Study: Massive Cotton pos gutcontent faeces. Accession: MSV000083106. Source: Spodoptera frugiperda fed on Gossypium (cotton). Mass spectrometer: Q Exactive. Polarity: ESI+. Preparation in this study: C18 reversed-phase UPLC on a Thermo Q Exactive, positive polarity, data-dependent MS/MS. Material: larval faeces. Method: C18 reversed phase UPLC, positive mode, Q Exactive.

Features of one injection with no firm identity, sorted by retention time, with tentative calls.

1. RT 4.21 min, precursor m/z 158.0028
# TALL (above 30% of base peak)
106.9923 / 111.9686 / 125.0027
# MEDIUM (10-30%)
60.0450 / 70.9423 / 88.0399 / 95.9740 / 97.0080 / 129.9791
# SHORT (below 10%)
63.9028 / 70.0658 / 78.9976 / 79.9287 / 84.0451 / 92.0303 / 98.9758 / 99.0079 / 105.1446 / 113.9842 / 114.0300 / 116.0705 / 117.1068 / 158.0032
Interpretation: By mass alone: 99.0079 C4H3O3+. No formula scored well. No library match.

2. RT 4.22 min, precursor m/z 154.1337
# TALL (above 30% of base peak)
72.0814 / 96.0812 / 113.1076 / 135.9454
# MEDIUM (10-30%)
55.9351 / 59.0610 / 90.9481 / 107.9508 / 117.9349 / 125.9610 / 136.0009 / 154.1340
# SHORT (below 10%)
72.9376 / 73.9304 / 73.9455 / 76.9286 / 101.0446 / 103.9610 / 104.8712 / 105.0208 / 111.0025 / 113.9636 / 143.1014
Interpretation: Ion formula C8H16N3+; adduct and structure open. Another ion of the same compound would help confirm this.

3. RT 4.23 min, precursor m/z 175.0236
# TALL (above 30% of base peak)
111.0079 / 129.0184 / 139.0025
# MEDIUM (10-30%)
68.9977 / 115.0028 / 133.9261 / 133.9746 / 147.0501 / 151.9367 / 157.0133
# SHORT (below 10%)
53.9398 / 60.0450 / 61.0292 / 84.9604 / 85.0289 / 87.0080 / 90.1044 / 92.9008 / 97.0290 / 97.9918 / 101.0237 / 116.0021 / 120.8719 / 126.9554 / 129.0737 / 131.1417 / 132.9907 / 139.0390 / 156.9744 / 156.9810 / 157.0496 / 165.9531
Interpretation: Neutral losses: H2O to 157.0133, 2 H2O to 139.0025, CH2O2 to 129.0184, CH2O2 + H2O to 111.0079. Peaks explained: 129.0184 C5H5O4+, 111.0079 C5H3O3+. Tentatively Citric acid, O=C(O)CC(O)(CC(=O)O)C(=O)O (C6H8O7, [M+H-H2O]+). Estimated probability 0.64.
Chance of each structure: Citric acid, O=C(O)CC(O)(CC(=O)O)C(=O)O as [M+H-H2O]+ 64%; Aconitic acid, O=C(O)C=C(CC(=O)O)C(=O)O as [M+H]+ 8%; other 28%

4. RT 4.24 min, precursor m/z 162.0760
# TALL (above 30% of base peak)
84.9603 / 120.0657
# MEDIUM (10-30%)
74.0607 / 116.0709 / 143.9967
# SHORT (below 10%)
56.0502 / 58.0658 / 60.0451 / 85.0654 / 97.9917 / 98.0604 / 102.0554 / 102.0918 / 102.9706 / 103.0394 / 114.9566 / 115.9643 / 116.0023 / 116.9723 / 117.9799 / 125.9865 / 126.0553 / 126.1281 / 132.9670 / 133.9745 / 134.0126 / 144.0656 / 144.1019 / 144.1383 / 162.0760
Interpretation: Neutral losses: C2H2O to 120.0657, CH2O2 to 116.0709. Main product ions: 144.0656 C6H10NO3+, 126.0553 C6H8NO2+, 120.0657 C4H10NO3+, 116.0709 C5H10NO2+, 102.0554 C4H8NO2+, 74.0607 C3H8NO+. Likely formula C6H11NO4 ([M+H]+, ion C6H12NO4+). Some main peaks are unassigned, so the spectrum may be mixed.

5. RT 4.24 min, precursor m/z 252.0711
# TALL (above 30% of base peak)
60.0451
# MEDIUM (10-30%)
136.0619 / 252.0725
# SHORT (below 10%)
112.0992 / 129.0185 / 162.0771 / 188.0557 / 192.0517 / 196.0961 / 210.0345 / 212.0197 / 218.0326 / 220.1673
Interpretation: Fragment formulas: 188.0557 C7H10NO5+, 60.0451 C2H6NO+. Likely formula C8H13NO8 ([M+H]+, ion C8H14NO8+). Estimated probability 0.88.

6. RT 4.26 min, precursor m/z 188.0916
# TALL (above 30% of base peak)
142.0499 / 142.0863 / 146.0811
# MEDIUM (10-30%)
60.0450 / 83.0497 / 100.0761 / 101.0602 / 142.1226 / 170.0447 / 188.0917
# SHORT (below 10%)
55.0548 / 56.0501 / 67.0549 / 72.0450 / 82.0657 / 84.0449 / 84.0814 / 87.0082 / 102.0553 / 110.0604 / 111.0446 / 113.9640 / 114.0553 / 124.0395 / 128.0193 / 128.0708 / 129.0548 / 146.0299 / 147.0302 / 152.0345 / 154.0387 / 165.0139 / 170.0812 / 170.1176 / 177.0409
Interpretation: Neutral losses: C2H2O to 146.0811, CH2O2 to 142.0863, C2H6O to 142.0499. Fragments: 146.0811 C6H12NO3+, 142.0863 C7H12NO2+, 142.0499 C6H8NO3+, 101.0602 C5H9O2+, 100.0761 C5H10NO+, 60.0450 C2H6NO+. Likely formula C8H13NO4 ([M+H]+, ion C8H14NO4+). Estimated probability 0.89.
Chance of each structure for C8H13NO4 [M+H]+: 5-(acetamidomethyl)oxolane-2-carboxylic acid, CC(=O)NCC1CCC(C(=O)O)O1 8%; 6-acetamido-2-oxohexanoic acid, CC(=O)NCCCCC(=O)C(=O)O 4%; other 88%

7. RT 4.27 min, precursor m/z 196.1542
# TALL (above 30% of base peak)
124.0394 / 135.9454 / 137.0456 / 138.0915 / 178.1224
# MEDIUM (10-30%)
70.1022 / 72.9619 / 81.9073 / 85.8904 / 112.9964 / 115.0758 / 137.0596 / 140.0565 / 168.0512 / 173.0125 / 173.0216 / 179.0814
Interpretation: Likely inorganic or metal-containing ion. A better scan would help confirm this. Estimated probability 0.78.

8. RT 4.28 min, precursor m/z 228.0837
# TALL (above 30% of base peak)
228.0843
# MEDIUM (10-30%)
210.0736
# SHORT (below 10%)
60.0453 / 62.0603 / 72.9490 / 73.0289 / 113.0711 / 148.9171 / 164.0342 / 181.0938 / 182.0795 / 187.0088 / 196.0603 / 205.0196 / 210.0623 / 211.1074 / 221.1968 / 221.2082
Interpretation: Neutral losses: H2O to 210.0736, CH2O2 to 182.0795. Ion formula C8H15NNaO5+; adduct and structure open. Another ion of the same compound would help confirm this.

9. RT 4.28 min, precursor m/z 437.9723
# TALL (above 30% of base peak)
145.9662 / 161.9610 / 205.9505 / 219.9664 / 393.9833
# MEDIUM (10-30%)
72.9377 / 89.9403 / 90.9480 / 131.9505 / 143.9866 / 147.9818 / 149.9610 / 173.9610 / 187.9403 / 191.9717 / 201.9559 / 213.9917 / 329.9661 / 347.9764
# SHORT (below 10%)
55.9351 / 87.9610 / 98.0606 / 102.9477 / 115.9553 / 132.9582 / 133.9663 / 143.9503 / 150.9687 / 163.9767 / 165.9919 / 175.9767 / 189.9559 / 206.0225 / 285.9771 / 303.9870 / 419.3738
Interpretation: Likely inorganic or metal-containing ion. Estimated probability 0.80.

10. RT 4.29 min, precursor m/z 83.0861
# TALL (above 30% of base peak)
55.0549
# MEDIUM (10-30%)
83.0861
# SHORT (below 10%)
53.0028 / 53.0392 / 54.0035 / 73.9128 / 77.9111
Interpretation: Neutral losses: C2H4 to 55.0549. By mass alone: 55.0549 C4H7+. No formula scored well. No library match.

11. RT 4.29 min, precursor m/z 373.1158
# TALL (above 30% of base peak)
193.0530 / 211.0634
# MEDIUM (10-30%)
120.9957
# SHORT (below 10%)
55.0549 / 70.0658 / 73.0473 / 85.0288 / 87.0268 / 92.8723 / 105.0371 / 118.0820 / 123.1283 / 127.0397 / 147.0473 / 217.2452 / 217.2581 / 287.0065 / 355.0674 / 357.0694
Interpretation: Neutral losses: C6H10O5 to 211.0634, C6H12O6 to 193.0530. Fragments: 211.0634 C7H15O5S+, 193.0530 C7H13O4S+, 120.9957 C3H5O3S+, 105.0371 C4H9OS+. Likely formula C13H24O10S ([M+H]+, ion C13H25O10S+). Estimated probability 0.80.

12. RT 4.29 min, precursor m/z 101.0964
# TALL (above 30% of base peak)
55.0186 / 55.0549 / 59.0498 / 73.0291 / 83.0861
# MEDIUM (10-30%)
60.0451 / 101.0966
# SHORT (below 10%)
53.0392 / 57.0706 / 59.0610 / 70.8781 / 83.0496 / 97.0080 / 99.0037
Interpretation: Neutral losses: H2O to 83.0861, C3H6 to 59.0498, C2H6O to 55.0549. Main product ions: 83.0861 C6H11+, 59.0498 C3H7O+, 57.0706 C4H9+, 55.0549 C4H7+. Likely formula C6H12O ([M+H]+, ion C6H13O+). Estimated probability 0.86.
Chance of each structure for C6H12O [M+H]+: Ethyl isopropyl ketone, CCC(=O)C(C)C 12%; Methyl isobutyl ketone, CC(=O)CC(C)C 3%; other 85%

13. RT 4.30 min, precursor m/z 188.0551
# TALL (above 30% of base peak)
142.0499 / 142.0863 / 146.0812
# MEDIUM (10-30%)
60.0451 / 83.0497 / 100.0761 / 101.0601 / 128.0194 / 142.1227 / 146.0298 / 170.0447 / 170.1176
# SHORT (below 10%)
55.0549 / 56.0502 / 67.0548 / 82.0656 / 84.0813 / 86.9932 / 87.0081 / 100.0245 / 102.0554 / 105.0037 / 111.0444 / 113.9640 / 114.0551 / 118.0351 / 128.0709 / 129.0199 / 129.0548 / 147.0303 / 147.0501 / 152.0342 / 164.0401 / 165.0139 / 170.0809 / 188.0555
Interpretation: Neutral losses: H2O to 170.0447, CH2O2 to 142.0499. Ion formula probably C7H10NO5+. Some main peaks are unassigned, so the spectrum may be mixed.

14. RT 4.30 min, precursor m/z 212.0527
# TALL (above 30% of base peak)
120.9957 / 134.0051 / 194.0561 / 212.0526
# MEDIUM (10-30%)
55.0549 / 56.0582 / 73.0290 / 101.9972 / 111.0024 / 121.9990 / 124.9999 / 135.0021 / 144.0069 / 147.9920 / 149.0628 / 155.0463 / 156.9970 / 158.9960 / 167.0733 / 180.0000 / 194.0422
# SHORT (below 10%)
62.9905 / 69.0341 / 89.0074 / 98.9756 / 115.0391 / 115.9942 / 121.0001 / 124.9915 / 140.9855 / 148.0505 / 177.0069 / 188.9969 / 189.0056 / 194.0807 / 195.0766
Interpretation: Neutral losses: H2O to 194.0422. Ion formula C7H11NNaO5+; adduct and structure open. Another ion of the same compound would help confirm this.

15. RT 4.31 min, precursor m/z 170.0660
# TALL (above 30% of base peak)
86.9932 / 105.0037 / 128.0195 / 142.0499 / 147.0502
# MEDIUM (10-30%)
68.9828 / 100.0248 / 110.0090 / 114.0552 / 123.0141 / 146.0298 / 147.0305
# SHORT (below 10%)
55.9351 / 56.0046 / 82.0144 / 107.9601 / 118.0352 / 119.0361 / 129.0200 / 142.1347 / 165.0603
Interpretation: Probably not a sample metabolite as such: magnesium adduct ion, MgC6H12NO3+. Estimated probability 0.86.
